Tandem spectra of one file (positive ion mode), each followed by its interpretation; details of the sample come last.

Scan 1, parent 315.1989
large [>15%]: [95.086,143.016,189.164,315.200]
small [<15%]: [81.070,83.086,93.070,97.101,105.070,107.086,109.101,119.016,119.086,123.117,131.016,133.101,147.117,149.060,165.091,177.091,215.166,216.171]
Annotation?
Candidate ion formulas, none certain: C17H31O3S+ (90% of fragment height). Assuming C17H31O3S+: main product ions: 189.164 C14H21+, 143.016 C6H7O2S+, 119.086 C9H11+, 109.101 C8H13+, 95.086 C7H11+, 81.070 C6H9+. RT 367 s.

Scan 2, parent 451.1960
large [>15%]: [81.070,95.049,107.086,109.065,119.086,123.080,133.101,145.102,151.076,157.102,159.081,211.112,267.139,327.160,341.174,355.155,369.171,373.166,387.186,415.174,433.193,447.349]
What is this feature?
Peaks explained: 355.155 C21H23O5+, 119.086 C9H11+, 109.065 C7H9O+. Best ion formula, uncertain: C23H31O9+. (p = 0.81). RT 369 s.

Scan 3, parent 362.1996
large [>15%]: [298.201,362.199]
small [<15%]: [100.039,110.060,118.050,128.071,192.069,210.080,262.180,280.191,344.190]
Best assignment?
Likely formula C17H31NO5S ([M+H]+, ion C17H32NO5S+). This ion alone may not settle the call. (p = 0.73). RT 372 s.

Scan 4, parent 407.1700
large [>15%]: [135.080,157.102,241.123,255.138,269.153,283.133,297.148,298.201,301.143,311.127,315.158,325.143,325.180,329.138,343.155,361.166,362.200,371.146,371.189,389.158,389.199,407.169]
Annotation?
Neutral losses: CH2O2 to 361.166, CH2O2 + H2O to 343.155. Peaks explained: 361.166 C20H25O6+, 343.155 C20H23O5+, 329.138 C19H21O5+. Composition C21H27O8+; not identified further. (p = 0.97). RT 373 s.

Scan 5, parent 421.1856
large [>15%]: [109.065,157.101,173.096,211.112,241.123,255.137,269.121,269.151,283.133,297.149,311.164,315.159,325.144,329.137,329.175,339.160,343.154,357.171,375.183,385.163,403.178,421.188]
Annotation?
Neutral losses: CH2O2 + H2O to 357.171, C6H12O6 to 241.123. Fragment formulas: 357.171 C21H25O5+, 343.154 C20H23O5+, 325.144 C20H21O4+, 311.164 C20H23O3+. Likely formula C22H28O8 ([M+H]+, ion C22H29O8+). (p = 0.83). RT 374 s.

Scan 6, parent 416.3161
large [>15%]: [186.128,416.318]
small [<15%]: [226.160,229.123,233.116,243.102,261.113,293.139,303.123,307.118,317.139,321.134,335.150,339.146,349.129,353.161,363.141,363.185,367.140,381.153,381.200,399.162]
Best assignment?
Fragments: 229.123 C15H17O2+, 226.160 C16H20N+, 186.128 C13H16N+. Best ion formula, uncertain: C26H42NO3+. RT 375 s.

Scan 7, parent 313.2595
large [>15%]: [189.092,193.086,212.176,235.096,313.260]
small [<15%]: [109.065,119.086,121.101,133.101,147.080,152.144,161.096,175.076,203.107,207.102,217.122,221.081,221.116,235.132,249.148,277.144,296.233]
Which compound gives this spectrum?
Neutral losses: NH3 to 296.233. By mass alone: 152.144 C10H18N+, 121.101 C9H13+, 109.065 C7H9O+. RT 376 s.

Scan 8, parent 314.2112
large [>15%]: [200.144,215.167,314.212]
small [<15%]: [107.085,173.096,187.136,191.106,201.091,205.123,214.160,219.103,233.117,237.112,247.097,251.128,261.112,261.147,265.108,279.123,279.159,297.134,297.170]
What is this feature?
Likely formula C20H27NO2 ([M+H]+, ion C20H28NO2+). (p = 0.71). RT 377 s.

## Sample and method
Source given for the study: environmental samples
Acquired on: Q-Exactive
Preparation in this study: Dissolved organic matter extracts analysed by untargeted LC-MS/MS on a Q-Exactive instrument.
Study design: Non-targeted LC-MS/MS of dissolved organic matter extracts from seawater at a pier. Runs appear to cover different sample volumes or extraction amounts (100, 500, 1000, 1L1g) with five replicates each plus blanks.
Method: Q-Exactive LC-MS/MS
Material: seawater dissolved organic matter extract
Dataset: DOM Scripps Pier - 02162016
